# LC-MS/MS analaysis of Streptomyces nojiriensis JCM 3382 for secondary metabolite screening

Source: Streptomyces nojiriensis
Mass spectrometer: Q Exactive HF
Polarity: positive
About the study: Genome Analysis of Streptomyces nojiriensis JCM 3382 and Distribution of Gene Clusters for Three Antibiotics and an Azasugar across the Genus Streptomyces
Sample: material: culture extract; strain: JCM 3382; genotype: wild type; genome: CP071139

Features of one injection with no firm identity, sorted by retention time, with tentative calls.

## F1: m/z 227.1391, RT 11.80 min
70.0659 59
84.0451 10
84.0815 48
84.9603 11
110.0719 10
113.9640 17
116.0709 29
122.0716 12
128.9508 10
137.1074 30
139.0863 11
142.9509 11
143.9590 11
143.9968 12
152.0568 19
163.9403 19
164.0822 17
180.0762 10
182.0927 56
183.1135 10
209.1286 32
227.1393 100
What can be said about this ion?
Tentative composition C11H19N2O3+. Estimated probability 0.81.
Peaks:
  70.0659 C4H8N+
  84.0451 C4H6NO+
  84.0815 C5H10N+
  116.0709 C5H10NO2+
  137.1074 C8H13N2+
  139.0863 C7H11N2O+
  183.1135 C9H15N2O2+
  209.1286 C11H17N2O2+
  227.1393 C11H19N2O3+ precursor

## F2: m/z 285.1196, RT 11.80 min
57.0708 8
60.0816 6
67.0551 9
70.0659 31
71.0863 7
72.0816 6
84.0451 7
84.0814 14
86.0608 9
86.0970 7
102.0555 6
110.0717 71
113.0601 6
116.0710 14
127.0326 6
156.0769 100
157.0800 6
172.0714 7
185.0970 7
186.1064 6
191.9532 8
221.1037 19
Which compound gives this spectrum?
Tentative composition C11H17N4O5+. Class: Carboxylic acids and derivatives. Estimated probability 0.58.
Peaks:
  57.0708 C4H9+
  60.0816 C3H10N+
  67.0551 C5H7+
  70.0659 C4H8N+
  71.0863 C5H11+
  72.0816 C4H10N+
  84.0451 C4H6NO+
  84.0814 C5H10N+
  86.0608 C4H8NO+
  86.0970 C5H12N+
  102.0555 C4H8NO2+
  110.0717 C5H8N3+
  113.0601 C6H9O2+
  116.0710 C5H10NO2+
  156.0769 C6H10N3O2+
  172.0714 C6H10N3O3+
  221.1037 C10H13N4O2+
Ranked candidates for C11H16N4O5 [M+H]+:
  0.38 gamma-Glu-His, NC(CCC(=O)NC(Cc1cnc[nH]1)C(=O)O)C(=O)O
  0.03 Histidylglutamic acid, NC(Cc1c[nH]cn1)C(=O)NC(CCC(=O)O)C(=O)O
  0.59 not listed

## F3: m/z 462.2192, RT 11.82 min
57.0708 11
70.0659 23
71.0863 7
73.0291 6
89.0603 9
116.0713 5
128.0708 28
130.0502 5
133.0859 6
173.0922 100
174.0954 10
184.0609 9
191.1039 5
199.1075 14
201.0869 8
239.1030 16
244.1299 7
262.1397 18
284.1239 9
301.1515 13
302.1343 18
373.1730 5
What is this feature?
Tentatively Ala-gamma-Glu-meso-Dap-Ala, CC(N)C(=O)NC(CCC(=O)NC(CCCC(N)C(=O)O)C(=O)NC(C)C(=O)O)C(=O)O or a related isomer (C18H31N5O9, [M+H]+). Class: Carboxylic acids and derivatives. Estimated probability 0.51.
Peaks:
  57.0708 C4H9+
  70.0659 C4H8N+
  71.0863 C5H11+
  73.0291 C3H5O2+
  89.0603 C4H9O2+
  116.0713 C5H10NO2+
  128.0708 C6H10NO2+
  130.0502 C5H8NO3+
  133.0859 C6H13O3+
  173.0922 C7H13N2O3+
  184.0609 C8H10NO4+
  191.1039 C7H15N2O4+
  199.1075 C9H15N2O3+
  201.0869 C8H13N2O4+
  239.1030 C11H15N2O4+
  244.1299 C10H18N3O4+
  262.1397 C10H20N3O5+
  284.1239 C12H18N3O5+
  301.1515 C12H21N4O5+
  373.1730 C15H25N4O7+
Ranked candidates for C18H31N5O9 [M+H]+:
  0.41 Ala-gamma-Glu-meso-Dap-Ala, CC(N)C(=O)NC(CCC(=O)NC(CCCC(N)C(=O)O)C(=O)NC(C)C(=O)O)C(=O)O
  0.59 not listed

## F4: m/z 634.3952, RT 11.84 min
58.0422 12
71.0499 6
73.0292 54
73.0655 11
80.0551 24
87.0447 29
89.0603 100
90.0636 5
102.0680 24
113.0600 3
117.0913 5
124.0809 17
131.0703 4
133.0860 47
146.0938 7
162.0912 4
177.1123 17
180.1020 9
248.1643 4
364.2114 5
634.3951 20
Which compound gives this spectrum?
Low-mass fragments fit 133.0860 C6H13O3+, 117.0913 C6H13O2+, 89.0603 C4H9O2+, 87.0447 C4H7O2+. Often a marker: 133.0860 (polyethylene glycol unit), 89.0603 (polyethylene glycol unit); isomers are possible.

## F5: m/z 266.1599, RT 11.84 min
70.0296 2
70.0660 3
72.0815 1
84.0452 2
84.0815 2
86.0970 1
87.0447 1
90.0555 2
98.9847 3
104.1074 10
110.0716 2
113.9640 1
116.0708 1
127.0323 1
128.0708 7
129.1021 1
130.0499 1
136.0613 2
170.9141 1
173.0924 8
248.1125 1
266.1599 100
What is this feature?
Tentative composition C11H24NO6+. The call may need more than this one scan. Estimated probability 0.61.
Peaks:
  70.0296 C3H4NO+
  70.0660 C4H8N+
  72.0815 C4H10N+
  84.0452 C4H6NO+
  84.0815 C5H10N+
  86.0970 C5H12N+
  87.0447 C4H7O2+
  90.0555 C3H8NO2+
  104.1074 C5H14NO+
  116.0708 C5H10NO2+
  128.0708 C6H10NO2+
  130.0499 C5H8NO3+
  136.0613 C4H10NO4+
  266.1599 C11H24NO6+ precursor
Ranked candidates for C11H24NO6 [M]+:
  0.26 C[N+](C)(C)CCOC1OC(CO)C(O)C(O)C1O
  0.03 C[N+](C)(C)CCOCC1OC(O)C(O)C(O)C1O
  0.71 not listed

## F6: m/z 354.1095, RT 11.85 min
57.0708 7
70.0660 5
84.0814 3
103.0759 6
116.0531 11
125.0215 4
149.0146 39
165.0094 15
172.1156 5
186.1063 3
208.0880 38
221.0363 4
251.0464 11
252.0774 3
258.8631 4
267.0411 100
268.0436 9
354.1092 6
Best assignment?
Tentative composition C13H21N3NaO5S+. This ion alone may not settle the call. Estimated probability 0.73.
Peaks:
  57.0708 C4H9+
  70.0660 C4H8N+
  103.0759 C5H11O2+
  116.0531 C5H10NS+
  149.0146 C5H6N2NaS+
  165.0094 C5H6N2NaOS+
  172.1156 C9H18NS+
  208.0880 C8H15N3NaS+
  251.0464 C9H12N2NaO3S+
  267.0411 C9H12N2NaO4S+
  354.1092 C13H21N3NaO5S+ precursor

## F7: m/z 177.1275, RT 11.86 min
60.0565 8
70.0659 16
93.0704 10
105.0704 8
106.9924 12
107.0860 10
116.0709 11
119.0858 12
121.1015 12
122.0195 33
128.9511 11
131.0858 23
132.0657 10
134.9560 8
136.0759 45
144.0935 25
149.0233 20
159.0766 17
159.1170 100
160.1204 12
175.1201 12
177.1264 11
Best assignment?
Precursor loses H2O to 159.1170, C2H6O to 131.0858. Low-mass fragments fit 159.1170 C12H15+, 131.0858 C10H11+, 121.1015 C9H13+, 119.0858 C9H11+, 107.0860 C8H11+, 105.0704 C8H9+, 93.0704 C7H9+.

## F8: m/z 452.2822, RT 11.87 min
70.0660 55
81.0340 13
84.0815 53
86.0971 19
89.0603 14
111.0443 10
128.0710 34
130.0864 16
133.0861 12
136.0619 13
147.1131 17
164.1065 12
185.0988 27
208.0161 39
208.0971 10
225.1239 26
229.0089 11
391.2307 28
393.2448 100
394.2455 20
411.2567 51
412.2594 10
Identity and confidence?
Low-mass fragments fit 147.1131 C6H15N2O2+, 136.0619 C5H6N5+, 133.0861 C6H13O3+, 130.0864 C6H12NO2+, 128.0710 C6H10NO2+, 111.0443 C6H7O2+, 89.0603 C4H9O2+, 86.0971 C5H12N+, 81.0340 C5H5O+. Often a marker: 86.0971 (leucine or isoleucine immonium); isomers are possible.

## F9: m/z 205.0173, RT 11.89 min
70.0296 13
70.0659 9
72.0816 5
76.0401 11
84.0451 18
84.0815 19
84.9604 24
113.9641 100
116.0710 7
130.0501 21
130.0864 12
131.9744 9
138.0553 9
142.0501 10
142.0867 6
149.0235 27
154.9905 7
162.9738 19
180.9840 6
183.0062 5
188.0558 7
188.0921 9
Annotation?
No confident match or formula.

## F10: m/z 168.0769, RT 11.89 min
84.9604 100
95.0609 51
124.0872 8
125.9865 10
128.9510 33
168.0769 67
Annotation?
Tentative composition C7H10N3O2+. The call may need more than this one scan. Much of the strong signal is not assigned to this ion.

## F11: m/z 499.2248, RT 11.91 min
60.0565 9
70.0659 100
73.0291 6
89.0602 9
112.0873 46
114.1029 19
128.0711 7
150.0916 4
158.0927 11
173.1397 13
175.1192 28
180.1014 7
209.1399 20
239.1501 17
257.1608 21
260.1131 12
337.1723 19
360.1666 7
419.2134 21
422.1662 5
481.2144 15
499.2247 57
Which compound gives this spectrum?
Tentative composition C18H35N4O12+. Estimated probability 0.70.
Peaks:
  70.0659 C4H8N+
  73.0291 C3H5O2+
  89.0602 C4H9O2+
  112.0873 C5H10N3+
  114.1029 C5H12N3+
  128.0711 C6H10NO2+
  150.0916 C9H12NO+
  158.0927 C6H12N3O2+
  173.1397 C7H17N4O+
  175.1192 C6H15N4O2+
  257.1608 C11H21N4O3+
  260.1131 C11H18NO6+
  337.1723 C12H25N4O7+
  360.1666 C16H26NO8+
  422.1662 C17H28NO11+
  481.2144 C18H33N4O11+
  499.2247 C18H35N4O12+ precursor
Ranked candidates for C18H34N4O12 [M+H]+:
  0.08 NC(N)=NCCCC(NCC1(O)OCC(O)C(OC2OC(CO)C(O)C(O)C2O)C1O)C(=O)O
  0.04 N2-Maltulosylarginine, N=C(N)NCCCC(NCC1(O)OCC(OC2OC(CO)C(O)C(O)C2O)C(O)C1O)C(=O)O
  0.88 not listed

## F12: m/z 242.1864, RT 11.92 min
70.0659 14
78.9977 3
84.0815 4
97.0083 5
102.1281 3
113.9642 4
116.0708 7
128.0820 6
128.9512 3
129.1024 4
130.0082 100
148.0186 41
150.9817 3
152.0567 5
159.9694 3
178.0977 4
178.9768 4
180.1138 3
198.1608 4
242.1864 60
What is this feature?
Low-mass fragments fit 128.0820 C5H10N3O+, 116.0708 C5H10NO2+.

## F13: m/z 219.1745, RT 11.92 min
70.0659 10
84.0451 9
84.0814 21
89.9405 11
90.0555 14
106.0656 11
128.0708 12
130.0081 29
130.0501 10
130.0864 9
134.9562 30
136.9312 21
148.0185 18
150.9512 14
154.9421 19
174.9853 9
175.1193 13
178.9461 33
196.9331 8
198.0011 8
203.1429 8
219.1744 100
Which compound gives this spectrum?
No confident match or formula.

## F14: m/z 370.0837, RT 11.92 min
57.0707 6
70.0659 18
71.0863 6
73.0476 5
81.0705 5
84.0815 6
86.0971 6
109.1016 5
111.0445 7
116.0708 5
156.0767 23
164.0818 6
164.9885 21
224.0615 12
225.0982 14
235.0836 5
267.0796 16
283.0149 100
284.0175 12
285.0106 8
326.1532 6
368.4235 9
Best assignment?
Tentative composition C13H21KN3O5S+. This ion alone may not settle the call. Estimated probability 0.65.
Peaks:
  57.0707 C4H9+
  70.0659 C4H8N+
  71.0863 C5H11+
  81.0705 C6H9+
  84.0815 C5H10N+
  86.0971 C5H12N+
  109.1016 C8H13+
  111.0445 C6H7O2+
  116.0708 C5H10NO2+
  156.0767 C6H10N3O2+
  164.0818 C8H10N3O+
  164.9885 C5H6KN2S+
  224.0615 C8H15KN3S+
  267.0796 C12H15N2O3S+
  283.0149 C9H12KN2O4S+
  285.0106 C12H10KN2O2S+

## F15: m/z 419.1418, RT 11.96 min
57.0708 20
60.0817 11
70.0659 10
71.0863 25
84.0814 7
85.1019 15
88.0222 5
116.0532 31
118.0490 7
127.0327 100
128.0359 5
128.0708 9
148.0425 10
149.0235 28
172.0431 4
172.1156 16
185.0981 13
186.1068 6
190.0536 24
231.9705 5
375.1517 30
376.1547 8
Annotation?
Low-mass fragments fit 128.0708 C6H10NO2+, 84.0814 C5H10N+.

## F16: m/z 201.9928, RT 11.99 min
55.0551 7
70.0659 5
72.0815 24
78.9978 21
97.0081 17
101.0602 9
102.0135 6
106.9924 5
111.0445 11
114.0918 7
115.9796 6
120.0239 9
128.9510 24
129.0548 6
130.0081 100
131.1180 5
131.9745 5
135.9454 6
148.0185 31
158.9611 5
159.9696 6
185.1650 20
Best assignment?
No annotation.

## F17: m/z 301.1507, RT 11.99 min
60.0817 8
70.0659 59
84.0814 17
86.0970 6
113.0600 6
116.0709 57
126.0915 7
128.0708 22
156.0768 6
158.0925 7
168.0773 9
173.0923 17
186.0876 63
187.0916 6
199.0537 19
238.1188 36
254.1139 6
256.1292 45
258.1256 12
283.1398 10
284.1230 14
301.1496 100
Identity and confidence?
Precursor loses H2O to 283.1398, CH3NO to 256.1292. Low-mass fragments fit 173.0923 C7H13N2O3+, 168.0773 C7H10N3O2+, 158.0925 C6H12N3O2+, 156.0768 C6H10N3O2+, 128.0708 C6H10NO2+, 126.0915 C7H12NO+, 116.0709 C5H10NO2+, 113.0600 C6H9O2+, 86.0970 C5H12N+, 84.0814 C5H10N+. Often a marker: 84.0814 (lysine or pipecolate immonium); isomers are possible.

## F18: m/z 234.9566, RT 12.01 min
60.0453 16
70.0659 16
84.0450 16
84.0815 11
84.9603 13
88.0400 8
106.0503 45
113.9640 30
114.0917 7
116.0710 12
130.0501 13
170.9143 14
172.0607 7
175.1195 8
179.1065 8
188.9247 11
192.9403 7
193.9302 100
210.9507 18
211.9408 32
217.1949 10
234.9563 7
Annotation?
No confident match or formula.

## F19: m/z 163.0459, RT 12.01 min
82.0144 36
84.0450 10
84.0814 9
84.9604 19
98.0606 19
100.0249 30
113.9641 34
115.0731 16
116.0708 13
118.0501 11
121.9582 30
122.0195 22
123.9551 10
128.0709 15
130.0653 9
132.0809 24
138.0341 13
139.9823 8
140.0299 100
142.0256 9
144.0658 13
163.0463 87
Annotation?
Low-mass fragments fit 130.0653 C9H8N+, 118.0501 C4H8NO3+.

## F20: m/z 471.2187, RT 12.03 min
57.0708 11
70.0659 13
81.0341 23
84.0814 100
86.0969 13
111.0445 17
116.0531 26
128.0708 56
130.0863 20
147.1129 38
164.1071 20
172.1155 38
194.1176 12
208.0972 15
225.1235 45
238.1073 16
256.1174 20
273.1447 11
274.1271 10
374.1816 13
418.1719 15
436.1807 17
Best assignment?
C18H35N2O12+; most likely C18H34N2O12 as [M+H]+. No structure assigned. Estimated probability 0.86.
Peaks:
  57.0708 C4H9+
  70.0659 C4H8N+
  81.0341 C5H5O+
  84.0814 C5H10N+
  86.0969 C5H12N+
  111.0445 C6H7O2+
  128.0708 C6H10NO2+
  130.0863 C6H12NO2+
  147.1129 C6H15N2O2+
  164.1071 C10H14NO+
  194.1176 C11H16NO2+
  208.0972 C11H14NO3+
  225.1235 C11H17N2O3+
  238.1073 C12H16NO4+
  273.1447 C12H21N2O5+
  374.1816 C17H28NO8+
  418.1719 C18H28NO10+

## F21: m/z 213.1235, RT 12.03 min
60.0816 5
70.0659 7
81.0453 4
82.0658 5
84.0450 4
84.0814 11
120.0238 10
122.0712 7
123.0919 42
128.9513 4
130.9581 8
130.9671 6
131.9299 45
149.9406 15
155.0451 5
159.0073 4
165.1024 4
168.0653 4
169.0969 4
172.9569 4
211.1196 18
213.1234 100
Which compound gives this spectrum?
Tentative composition C10H17N2O3+. The call may need more than this one scan.

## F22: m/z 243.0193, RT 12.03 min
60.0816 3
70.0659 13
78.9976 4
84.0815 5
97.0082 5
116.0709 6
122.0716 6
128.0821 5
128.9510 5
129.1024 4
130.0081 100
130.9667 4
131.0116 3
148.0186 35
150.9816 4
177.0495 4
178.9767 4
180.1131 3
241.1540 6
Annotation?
Unassigned.
